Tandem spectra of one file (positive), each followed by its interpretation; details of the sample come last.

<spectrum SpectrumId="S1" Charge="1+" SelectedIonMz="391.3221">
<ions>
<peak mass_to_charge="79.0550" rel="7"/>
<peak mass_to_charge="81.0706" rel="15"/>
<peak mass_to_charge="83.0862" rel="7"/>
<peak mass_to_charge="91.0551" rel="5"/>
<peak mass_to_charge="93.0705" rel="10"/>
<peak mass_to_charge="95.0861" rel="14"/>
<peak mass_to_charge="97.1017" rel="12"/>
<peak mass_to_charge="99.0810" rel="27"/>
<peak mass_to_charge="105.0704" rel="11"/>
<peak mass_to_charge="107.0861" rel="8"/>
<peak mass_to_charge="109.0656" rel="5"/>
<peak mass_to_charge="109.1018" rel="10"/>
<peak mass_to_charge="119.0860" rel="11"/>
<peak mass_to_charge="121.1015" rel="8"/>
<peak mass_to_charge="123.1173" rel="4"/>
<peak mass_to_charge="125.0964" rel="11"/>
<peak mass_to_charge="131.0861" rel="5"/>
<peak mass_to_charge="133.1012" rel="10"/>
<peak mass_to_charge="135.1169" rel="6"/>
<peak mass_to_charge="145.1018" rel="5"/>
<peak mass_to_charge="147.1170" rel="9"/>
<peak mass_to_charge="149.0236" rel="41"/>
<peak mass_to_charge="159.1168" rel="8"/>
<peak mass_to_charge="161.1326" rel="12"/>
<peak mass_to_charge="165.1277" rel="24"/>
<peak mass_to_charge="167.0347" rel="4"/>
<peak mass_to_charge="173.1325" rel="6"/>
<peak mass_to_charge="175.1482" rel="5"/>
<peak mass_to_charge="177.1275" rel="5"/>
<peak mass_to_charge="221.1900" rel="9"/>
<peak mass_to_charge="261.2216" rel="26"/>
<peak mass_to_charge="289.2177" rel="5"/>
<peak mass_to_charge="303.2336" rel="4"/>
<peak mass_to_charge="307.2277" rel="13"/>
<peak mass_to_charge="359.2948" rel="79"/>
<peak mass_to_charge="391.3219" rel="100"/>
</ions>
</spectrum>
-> Ion formula probably C25H43O3+. (p = 0.79). tR 10.4 min.

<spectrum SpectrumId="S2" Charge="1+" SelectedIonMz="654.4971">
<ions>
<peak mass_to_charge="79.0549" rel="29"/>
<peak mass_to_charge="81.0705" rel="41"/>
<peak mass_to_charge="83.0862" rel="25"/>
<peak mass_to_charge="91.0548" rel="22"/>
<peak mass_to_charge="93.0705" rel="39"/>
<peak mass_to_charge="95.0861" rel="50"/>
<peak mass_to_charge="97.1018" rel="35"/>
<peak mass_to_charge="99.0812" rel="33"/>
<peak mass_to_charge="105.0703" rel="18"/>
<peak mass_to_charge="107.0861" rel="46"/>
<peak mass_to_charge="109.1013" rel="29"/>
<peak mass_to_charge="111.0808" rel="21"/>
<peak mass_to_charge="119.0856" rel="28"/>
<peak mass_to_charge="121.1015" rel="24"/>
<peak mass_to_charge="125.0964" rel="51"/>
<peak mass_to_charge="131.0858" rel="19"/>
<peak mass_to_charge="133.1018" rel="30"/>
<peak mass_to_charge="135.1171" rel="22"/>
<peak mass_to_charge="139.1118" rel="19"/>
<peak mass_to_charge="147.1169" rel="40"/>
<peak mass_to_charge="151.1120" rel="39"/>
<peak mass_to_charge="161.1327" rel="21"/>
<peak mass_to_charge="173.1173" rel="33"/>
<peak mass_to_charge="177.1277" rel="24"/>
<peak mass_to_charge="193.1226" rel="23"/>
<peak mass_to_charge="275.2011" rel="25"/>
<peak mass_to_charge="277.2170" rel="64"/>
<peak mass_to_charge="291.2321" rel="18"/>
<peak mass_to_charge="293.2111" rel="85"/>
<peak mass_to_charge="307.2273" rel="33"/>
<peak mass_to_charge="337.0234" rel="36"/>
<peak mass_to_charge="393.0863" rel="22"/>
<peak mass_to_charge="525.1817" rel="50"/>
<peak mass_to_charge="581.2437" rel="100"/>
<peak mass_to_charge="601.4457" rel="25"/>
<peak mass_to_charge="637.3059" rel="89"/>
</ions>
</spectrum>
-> C37H68NO8+; most likely C37H64O8 as [M+NH4]+. No structure assigned. A better scan would help confirm this. (p = 0.82). tR 10.4 min.

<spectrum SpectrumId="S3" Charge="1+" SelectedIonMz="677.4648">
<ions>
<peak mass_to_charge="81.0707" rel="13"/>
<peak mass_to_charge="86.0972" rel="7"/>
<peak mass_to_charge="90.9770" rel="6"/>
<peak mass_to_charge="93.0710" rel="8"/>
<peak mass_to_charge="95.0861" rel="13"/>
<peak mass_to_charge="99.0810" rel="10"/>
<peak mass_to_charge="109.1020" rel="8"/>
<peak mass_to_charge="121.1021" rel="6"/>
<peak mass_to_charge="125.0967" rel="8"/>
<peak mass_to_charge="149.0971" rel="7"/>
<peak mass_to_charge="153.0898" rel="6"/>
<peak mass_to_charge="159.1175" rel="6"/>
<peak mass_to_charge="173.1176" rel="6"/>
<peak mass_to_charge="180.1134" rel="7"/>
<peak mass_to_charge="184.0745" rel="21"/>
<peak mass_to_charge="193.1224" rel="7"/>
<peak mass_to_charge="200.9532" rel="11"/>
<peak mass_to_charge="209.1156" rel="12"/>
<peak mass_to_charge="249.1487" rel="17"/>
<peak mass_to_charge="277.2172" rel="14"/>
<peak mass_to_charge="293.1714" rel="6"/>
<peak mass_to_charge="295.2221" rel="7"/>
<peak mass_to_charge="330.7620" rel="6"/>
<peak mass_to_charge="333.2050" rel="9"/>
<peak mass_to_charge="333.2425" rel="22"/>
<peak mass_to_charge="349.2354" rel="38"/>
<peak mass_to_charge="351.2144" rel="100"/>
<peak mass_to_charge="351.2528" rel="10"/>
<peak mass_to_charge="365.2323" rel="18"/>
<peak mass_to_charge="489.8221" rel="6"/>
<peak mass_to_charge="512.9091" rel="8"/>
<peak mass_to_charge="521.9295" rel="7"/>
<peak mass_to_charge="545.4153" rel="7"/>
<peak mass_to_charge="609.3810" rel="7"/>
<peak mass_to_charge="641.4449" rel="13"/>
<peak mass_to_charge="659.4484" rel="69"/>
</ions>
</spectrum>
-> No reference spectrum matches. No confident formula. Mass differences fit 2 H2O to 641.4449. Low-mass fragments fit 99.0810 C6H11O+, 95.0861 C7H11+, 81.0707 C6H9+. tR 10.5 min.

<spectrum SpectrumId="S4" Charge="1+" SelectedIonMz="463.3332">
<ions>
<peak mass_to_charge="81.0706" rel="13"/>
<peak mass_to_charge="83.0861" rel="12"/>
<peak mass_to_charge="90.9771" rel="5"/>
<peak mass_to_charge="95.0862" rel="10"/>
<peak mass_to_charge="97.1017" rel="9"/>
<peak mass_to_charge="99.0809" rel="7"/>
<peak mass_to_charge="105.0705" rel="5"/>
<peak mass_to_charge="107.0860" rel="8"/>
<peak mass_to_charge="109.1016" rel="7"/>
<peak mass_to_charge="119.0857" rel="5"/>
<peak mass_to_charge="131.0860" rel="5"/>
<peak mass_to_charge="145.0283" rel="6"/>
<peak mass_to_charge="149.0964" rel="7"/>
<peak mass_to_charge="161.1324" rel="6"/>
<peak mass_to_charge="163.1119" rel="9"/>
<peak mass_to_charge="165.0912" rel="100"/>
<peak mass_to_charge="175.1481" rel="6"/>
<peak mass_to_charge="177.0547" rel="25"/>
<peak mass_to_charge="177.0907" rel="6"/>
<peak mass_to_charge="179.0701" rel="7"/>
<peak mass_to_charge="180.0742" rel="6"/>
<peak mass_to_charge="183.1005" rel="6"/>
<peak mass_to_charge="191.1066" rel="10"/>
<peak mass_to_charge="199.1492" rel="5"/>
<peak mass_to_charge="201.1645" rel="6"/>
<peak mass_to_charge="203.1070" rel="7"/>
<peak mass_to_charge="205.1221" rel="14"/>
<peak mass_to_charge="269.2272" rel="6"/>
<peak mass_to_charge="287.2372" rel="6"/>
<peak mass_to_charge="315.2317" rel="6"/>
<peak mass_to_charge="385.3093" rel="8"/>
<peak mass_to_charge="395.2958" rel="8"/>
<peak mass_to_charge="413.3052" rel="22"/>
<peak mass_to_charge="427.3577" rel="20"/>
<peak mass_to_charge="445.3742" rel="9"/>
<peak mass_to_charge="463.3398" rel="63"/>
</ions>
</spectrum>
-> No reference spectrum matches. No confident formula. Mass differences fit HCl to 427.3577. Low-mass fragments fit 95.0862 C7H11+, 83.0861 C6H11+, 81.0706 C6H9+. tR 10.6 min.

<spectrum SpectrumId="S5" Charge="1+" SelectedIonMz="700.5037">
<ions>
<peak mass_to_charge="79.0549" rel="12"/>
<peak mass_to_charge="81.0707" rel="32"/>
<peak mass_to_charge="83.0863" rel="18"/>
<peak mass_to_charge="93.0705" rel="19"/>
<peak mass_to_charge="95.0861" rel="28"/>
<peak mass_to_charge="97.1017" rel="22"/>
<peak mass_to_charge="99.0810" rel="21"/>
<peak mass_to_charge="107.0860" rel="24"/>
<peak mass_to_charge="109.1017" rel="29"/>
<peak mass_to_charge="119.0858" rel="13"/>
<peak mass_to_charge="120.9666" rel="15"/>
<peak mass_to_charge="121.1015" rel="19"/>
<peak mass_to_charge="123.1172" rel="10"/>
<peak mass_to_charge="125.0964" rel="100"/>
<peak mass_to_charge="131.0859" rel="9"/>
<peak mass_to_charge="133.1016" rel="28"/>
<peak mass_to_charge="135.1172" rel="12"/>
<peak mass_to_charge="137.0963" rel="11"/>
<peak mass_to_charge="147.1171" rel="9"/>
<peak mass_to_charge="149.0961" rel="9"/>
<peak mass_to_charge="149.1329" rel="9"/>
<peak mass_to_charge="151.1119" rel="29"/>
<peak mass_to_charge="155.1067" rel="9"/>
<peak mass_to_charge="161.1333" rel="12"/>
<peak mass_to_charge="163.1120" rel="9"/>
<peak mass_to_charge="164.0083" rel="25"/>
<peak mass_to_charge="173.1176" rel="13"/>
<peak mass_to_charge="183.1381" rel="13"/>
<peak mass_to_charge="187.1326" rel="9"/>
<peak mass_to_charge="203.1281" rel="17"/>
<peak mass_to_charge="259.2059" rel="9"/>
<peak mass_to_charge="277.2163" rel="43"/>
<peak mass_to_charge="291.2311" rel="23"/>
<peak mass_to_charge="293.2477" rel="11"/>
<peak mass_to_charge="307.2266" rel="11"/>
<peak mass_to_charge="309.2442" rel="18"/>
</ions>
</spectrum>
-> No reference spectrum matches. No confident formula. Low-mass fragments fit 133.1016 C10H13+, 109.1017 C8H13+, 81.0707 C6H9+. tR 10.6 min.

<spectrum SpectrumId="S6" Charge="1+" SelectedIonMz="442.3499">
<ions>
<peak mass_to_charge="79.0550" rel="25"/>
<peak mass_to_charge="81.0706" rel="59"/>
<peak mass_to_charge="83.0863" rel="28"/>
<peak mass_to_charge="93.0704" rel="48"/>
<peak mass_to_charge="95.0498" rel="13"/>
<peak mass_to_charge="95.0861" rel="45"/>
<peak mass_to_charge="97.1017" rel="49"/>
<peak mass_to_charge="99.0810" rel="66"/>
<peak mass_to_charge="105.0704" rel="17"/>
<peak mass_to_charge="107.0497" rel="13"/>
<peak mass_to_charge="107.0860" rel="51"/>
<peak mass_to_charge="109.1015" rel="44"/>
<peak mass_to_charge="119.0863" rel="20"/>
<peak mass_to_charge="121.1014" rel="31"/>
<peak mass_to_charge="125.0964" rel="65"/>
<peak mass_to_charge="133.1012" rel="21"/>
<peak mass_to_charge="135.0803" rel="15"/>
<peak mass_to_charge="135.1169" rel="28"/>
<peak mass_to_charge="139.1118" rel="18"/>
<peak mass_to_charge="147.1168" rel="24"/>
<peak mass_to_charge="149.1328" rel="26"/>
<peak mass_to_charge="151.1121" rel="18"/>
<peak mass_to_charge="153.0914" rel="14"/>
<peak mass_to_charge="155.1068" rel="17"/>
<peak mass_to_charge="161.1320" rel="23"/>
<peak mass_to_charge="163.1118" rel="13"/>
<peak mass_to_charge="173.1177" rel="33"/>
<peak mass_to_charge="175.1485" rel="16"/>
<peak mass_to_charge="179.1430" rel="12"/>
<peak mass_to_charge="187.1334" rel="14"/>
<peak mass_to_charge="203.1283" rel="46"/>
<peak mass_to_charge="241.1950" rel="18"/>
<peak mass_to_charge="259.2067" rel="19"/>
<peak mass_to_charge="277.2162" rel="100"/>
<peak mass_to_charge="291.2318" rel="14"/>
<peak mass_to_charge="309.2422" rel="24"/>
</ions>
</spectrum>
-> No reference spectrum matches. No confident formula. Low-mass fragments fit 107.0860 C8H11+, 99.0810 C6H11O+, 81.0706 C6H9+. tR 10.7 min.

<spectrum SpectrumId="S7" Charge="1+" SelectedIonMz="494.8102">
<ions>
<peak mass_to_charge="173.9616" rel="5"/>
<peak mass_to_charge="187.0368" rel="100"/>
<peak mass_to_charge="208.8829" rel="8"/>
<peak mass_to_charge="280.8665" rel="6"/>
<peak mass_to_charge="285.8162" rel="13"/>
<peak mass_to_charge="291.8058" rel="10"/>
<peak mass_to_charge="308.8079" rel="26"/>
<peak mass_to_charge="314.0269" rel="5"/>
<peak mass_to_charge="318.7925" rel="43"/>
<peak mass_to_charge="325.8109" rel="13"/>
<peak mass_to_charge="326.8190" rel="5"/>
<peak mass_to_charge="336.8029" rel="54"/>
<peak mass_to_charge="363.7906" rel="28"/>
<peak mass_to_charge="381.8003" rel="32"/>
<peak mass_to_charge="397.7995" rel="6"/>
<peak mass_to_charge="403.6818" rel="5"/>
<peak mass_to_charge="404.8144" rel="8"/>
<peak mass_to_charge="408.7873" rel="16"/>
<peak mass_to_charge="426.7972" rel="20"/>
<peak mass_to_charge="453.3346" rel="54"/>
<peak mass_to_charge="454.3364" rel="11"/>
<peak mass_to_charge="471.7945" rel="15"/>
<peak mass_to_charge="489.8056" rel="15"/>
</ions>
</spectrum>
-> Likely inorganic or metal-containing ion. (p = 0.65). tR 11.7 min.

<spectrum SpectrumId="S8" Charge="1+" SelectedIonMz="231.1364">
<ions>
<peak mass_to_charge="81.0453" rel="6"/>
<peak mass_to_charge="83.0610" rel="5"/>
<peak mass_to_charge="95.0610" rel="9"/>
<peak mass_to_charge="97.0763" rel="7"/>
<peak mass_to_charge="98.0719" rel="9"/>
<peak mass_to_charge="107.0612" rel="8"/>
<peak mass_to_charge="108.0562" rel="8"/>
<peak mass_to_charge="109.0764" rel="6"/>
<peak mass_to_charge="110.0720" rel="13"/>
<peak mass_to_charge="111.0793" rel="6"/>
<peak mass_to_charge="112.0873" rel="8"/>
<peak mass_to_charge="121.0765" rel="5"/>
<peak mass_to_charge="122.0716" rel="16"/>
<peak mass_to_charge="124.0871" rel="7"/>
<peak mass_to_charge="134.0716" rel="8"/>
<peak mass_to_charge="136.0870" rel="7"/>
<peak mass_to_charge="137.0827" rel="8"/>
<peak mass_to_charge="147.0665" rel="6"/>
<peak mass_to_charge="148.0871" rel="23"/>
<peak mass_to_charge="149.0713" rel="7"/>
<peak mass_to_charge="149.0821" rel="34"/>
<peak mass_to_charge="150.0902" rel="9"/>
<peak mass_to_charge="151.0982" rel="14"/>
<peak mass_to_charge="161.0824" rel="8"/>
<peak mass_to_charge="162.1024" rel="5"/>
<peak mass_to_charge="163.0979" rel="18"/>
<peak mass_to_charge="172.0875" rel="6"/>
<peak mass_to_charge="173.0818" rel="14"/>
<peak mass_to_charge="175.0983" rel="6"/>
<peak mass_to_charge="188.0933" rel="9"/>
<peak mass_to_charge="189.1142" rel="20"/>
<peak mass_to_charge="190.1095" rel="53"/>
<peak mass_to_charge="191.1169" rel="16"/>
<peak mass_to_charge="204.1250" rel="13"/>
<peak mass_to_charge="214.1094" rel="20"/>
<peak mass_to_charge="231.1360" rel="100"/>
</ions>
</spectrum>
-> Ion formula probably C11H15N6+. Another ion of the same compound would help confirm this. (p = 0.86). tR 12.3 min.

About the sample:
Sample origin: Mus musculus
Instrument: Q Exactive
Study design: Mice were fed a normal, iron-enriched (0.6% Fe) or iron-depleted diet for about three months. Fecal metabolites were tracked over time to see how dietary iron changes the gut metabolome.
Sample: material: feces; health: healthy; method: C18 reverse phase, positive ESI, Q Exactive; extract: methanol-water (4:1)
Project: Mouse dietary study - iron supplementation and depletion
